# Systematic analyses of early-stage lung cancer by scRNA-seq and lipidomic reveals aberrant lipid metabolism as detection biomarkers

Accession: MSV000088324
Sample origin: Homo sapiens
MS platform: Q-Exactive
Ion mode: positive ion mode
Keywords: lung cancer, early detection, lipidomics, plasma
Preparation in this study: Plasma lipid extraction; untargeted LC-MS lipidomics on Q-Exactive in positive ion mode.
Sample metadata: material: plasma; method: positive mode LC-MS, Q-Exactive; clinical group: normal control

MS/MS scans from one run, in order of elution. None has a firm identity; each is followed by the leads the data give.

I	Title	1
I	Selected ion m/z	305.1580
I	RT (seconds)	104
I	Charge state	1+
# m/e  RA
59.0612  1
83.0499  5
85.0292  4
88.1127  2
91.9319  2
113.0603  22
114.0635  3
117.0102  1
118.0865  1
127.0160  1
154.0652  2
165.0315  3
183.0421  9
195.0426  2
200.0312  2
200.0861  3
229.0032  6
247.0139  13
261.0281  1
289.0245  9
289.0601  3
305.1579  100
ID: Ion formula C12H26NaO7+; adduct and structure open. This ion alone may not settle the call.

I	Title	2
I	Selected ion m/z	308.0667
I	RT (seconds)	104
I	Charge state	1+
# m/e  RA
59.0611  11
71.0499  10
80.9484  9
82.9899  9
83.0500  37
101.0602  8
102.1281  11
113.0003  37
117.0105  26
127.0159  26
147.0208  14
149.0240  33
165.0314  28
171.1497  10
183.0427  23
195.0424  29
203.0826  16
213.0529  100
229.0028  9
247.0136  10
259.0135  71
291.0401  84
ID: Candidate ion formulas, none certain: C9H15N3O7P+, score 0.22. Mass differences fit NH3 to 291.0401. Small ions: 102.1281 C6H16N+, 59.0611 C2H7N2+.

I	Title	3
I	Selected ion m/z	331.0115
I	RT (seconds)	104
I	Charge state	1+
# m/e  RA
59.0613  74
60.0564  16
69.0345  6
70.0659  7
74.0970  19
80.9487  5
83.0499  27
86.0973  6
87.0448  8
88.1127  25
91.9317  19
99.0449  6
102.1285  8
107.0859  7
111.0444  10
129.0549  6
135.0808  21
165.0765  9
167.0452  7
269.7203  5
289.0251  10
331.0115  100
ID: Tentative composition C7H18KO8P2+. This ion alone may not settle the call. Some main peaks are unassigned, so the spectrum may be mixed.

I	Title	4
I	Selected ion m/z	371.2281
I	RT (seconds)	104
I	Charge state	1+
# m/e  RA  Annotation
57.0707  16  C4H9+
59.0499  12  C3H7O+
59.0613  46
71.0863  16  C5H11+
73.0291  13  C3H5O2+
74.0974  31
83.0499  5  C5H7O+
85.1019  7  C6H13+
87.0447  6  C4H7O2+
88.1128  38
89.0605  100  C4H9O2+ (*CCOCCO)
91.9325  6
99.0446  6  C5H7O2+
101.0603  29  C5H9O2+
102.1286  42
111.0449  29  C6H7O2+
117.0553  22  C5H9O3+
129.0553  34  C6H9O3+
133.0864  44  C6H13O3+ (*CCOCCOCCO)
147.0654  25  C6H11O4+
185.1178  7  C10H17O3+
355.1973  6  C15H31O9+ (loss of CH4)
ID: Likely Octaethylene glycol, OCCOCCOCCOCCOCCOCCOCCOCCO (C16H34O9, [M+H]+). This scan alone may not settle the call.
Chance of each structure for C16H34O9 [M+H]+: Octaethylene glycol, OCCOCCOCCOCCOCCOCCOCCOCCO: 0.71; not listed: 0.29

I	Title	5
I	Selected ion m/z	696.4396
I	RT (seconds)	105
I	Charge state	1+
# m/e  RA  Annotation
87.0445  11  C4H7O2+
89.0605  100  C4H9O2+ (*CCOCCO)
91.9321  8
133.0863  39  C6H13O3+ (*CCOCCOCCO)
177.1121  12  C8H17O4+ (*CCOCCOCCOCCO)
273.1234  5
295.0392  5
477.4408  5
679.4097  22
696.4377  8  C30H66NO16+ (precursor)
ID: Likely HO-PEG15-OH, OCCOCCOCCOCCOCCOCCOCCOCCOCCOCCOCCOCCOCCOCCOCCO (C30H62O16, [M+NH4]+). Class: Organooxygen compounds.
Chance of each structure for C30H62O16 [M+NH4]+: HO-PEG15-OH, OCCOCCOCCOCCOCCOCCOCCOCCOCCOCCOCCOCCOCCOCCOCCO: 0.87; not listed: 0.13

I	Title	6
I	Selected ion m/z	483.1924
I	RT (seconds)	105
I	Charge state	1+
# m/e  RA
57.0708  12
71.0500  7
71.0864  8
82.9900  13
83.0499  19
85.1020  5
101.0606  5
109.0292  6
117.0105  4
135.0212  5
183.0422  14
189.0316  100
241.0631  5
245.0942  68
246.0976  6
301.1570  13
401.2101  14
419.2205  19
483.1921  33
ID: Reads as metal adduct ion.

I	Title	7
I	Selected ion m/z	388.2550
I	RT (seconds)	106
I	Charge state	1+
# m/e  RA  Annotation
59.0613  15
87.0450  6  C4H7O2+
88.1128  8
89.0605  100  C4H9O2+ (*CCOCCO)
102.1285  7
129.1027  21
133.0864  49  C6H13O3+ (*CCOCCOCCO)
177.1128  15  C8H17O4+ (*CCOCCOCCOCCO)
371.2286  60  C16H35O9+ (loss of NH3)
372.2314  9
388.2544  4  C16H38NO9+ (precursor)
ID: Likely Octaethylene glycol, OCCOCCOCCOCCOCCOCCOCCOCCO (C16H34O9, [M+NH4]+). Class: Organooxygen compounds.
Chance of each structure for C16H34O9 [M+NH4]+: Octaethylene glycol, OCCOCCOCCOCCOCCOCCOCCOCCO: 0.89; not listed: 0.11

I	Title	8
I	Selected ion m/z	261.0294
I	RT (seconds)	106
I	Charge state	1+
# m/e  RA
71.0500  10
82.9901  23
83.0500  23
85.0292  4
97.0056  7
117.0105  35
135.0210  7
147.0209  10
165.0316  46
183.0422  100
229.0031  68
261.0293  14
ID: Likely calcium adduct ion: CaC8H13O7+.

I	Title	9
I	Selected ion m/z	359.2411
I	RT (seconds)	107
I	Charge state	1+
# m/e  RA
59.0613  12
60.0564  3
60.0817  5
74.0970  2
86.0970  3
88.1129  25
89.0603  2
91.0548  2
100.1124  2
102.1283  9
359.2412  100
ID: Candidate ion formulas, none certain: C15H31N6O4+, score 0.08. Small ions: 102.1283 C6H16N+, 100.1124 C6H14N+, 91.0548 C7H7+, 89.0603 C4H9O2+, 88.1129 C5H14N+, 86.0970 C5H12N+, 74.0970 C4H12N+, 60.0817 C3H10N+, 59.0613 C2H7N2+.

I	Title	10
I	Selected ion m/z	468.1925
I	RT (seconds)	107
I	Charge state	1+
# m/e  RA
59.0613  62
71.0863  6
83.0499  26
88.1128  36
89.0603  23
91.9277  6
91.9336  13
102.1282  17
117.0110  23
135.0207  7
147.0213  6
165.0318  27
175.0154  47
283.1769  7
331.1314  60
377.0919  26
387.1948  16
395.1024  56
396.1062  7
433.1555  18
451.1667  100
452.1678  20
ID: Candidate ion formulas, none certain: C21H31N3O7P+, score 0.09. Mass differences fit NH3 to 451.1667, H2O + NH3 to 433.1555. Small ions: 102.1282 C6H16N+, 89.0603 C4H9O2+, 88.1128 C5H14N+, 71.0863 C5H11+, 59.0613 C2H7N2+.

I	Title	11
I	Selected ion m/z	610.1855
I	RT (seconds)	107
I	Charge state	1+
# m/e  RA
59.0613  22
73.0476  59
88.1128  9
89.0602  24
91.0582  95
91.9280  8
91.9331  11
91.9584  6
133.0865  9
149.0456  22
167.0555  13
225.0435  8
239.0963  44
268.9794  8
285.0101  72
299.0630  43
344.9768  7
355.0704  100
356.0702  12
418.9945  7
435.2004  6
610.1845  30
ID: Reads as siloxane background ion.

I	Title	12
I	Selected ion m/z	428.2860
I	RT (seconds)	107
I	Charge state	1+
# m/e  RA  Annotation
57.0707  6  C4H9+
59.0613  100
60.0563  5
71.0862  9  C5H11+
74.0971  7
80.9487  5
85.0654  23  C5H9O+
87.0448  43  C4H7O2+
88.1129  84
89.0604  93  C4H9O2+
99.0447  5  C5H7O2+
101.0603  15  C5H9O2+
102.1284  38
111.0444  9  C6H7O2+
129.0918  9  C7H13O2+
129.1026  33
133.0861  43  C6H13O3+
147.0654  7  C6H11O4+
173.1174  18  C9H17O3+
177.1121  9  C8H17O4+
411.2610  50  C19H39O9+ (loss of NH3)
428.2846  9  C19H42NO9+ (precursor)
ID: Tentative composition C19H42NO9+.

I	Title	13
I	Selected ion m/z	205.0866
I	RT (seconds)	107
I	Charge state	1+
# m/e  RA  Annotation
57.0708  7  C4H9+
60.0817  7
72.0453  4
84.9605  5
85.0292  51  C4H5O2+
98.0971  6
104.0712  8
112.0511  4
121.0289  6  C7H5O2+ (loss of C5H8O)
145.0498  6
145.0763  7
146.0608  9
149.0237  100  C8H5O3+ (loss of C4H8)
150.0271  7
160.0608  7
172.0720  28
ID: Tentative composition C12H13O3+.
Chance of each structure for C12H14O4 [M+H-H2O]+: Monobutyl phthalate, CCCCOC(=O)c1ccccc1C(=O)O: 0.10; Diethyl phthalate, CCOC(=O)c1ccccc1C(=O)OCC: 0.08; not listed: 0.82

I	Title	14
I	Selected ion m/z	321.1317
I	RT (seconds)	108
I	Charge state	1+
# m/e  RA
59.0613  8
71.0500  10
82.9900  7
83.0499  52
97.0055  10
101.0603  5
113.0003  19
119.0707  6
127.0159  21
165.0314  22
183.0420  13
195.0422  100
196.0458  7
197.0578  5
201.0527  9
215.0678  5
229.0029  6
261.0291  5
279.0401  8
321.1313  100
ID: Small ions: 119.0707 C5H11O3+, 59.0613 C2H7N2+.

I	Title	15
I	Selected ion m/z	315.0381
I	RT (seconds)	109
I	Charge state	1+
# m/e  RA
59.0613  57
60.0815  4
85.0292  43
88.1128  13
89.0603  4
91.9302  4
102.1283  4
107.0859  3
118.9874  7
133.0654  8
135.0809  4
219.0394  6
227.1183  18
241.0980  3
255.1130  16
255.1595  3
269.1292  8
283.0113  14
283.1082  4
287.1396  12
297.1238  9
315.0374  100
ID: Tentative composition C7H18NaO8P2+. This scan alone may not settle the call.

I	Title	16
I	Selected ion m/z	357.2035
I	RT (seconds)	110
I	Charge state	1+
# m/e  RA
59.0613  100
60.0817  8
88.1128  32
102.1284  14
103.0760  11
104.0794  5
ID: Tentative composition C22H29O4+. This ion alone may not settle the call. Some main peaks are unassigned, so the spectrum may be mixed.

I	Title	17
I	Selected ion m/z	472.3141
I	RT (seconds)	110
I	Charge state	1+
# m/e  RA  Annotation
59.0613  100
85.0291  6  C4H5O2+
85.0656  13  C5H9O+
87.0448  27  C4H7O2+
88.1128  28
89.0605  41  C4H9O2+
102.1282  9
129.0913  11  C7H13O2+
133.0863  23  C6H13O3+
173.1179  8  C9H17O3+
177.1126  7  C8H17O4+
374.1141  4
409.1765  16
455.2859  18  C21H43O10+ (loss of NH3)
456.2883  4
ID: Tentative composition C21H46NO10+. Class: Organooxygen compounds.

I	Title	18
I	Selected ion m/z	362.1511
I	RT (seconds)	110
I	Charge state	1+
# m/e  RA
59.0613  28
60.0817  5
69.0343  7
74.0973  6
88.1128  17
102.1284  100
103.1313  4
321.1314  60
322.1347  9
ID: Small ions: 102.1284 C6H16N+, 88.1128 C5H14N+, 74.0973 C4H12N+, 60.0817 C3H10N+, 59.0613 C2H7N2+.

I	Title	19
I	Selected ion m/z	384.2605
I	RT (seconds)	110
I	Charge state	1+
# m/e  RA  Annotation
59.0500  13  C3H7O+
59.0613  100
85.0291  9  C4H5O2+
85.0656  24  C5H9O+
87.0449  35  C4H7O2+
88.1129  38
89.0605  74  C4H9O2+
91.9318  6
101.0606  8  C5H9O2+
102.1283  29
103.0760  29  C5H11O2+
111.0447  8  C6H7O2+
129.0550  8  C6H9O3+
129.0914  21  C7H13O2+
133.0649  10  C9H9O+
133.0863  37  C6H13O3+
173.1176  12  C9H17O3+
177.1127  11  C8H17O4+
185.1176  6  C10H17O3+
367.2333  45  C17H35O8+ (loss of NH3)
368.2357  7
384.2630  9  C17H38NO8+ (precursor)
ID: Tentative composition C17H38NO8+.

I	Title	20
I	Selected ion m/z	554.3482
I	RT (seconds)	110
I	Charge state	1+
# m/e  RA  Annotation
59.0613  58
60.0817  8  C3H10N+
69.0342  5  C4H5O+
86.0971  26  C5H12N+
88.1129  11  C5H14N+
102.1285  10  C6H16N+
104.1077  54  C5H14NO+
125.0002  9  C2H6O4P+
184.0739  100  C5H15NO4P+
518.3257  21  C26H49NO7P+ (loss of 2 H2O)
536.3358  24  C26H51NO8P+ (loss of H2O)
537.3380  5
554.3446  7  C26H53NO9P+ (precursor)
ID: Tentatively the lipid PC 18:0;O (C26H52NO9P, [M+H]+).

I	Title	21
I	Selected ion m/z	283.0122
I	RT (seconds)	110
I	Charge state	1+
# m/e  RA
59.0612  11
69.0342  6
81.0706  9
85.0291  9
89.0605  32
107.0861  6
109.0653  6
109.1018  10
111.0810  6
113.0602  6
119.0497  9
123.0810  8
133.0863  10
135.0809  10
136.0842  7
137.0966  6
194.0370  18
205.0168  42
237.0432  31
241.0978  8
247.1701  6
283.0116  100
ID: Small ions: 89.0605 C4H9O2+, 85.0291 C4H5O2+, 81.0706 C6H9+, 59.0612 C2H7N2+.

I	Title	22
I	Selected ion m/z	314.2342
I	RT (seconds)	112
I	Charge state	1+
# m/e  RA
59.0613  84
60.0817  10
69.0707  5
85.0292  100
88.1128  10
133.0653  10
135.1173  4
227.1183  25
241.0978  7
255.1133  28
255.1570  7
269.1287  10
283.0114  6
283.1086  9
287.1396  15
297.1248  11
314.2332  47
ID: Ion formula C17H32NO4+; adduct and structure open.
